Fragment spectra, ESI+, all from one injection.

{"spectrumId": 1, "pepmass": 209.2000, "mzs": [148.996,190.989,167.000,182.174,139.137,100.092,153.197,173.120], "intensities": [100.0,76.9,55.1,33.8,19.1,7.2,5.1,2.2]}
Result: Ion formula probably C13H25N2+. A better scan would help confirm this. Much of the strong signal is not assigned to this ion. Retention time: 28.8 min.

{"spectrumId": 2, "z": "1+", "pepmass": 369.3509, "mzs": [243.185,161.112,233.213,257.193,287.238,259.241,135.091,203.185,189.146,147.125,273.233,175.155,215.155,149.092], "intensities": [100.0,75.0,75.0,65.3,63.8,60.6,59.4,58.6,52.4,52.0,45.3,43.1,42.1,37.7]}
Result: Ion formula C27H45+; adduct and structure open. A better scan would help confirm this. Much of the strong signal is not assigned to this ion. Retention time: 28.9 min.

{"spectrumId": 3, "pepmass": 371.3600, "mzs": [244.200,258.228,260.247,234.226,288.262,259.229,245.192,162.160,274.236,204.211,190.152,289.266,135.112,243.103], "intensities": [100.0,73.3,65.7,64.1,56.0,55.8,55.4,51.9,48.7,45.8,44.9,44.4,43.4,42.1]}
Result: Small ions: 162.160 C7H20N3O+, 135.112 C5H15N2O2+. Retention time: 29.0 min.

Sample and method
MS platform: LTQ Velos ETD
Sample: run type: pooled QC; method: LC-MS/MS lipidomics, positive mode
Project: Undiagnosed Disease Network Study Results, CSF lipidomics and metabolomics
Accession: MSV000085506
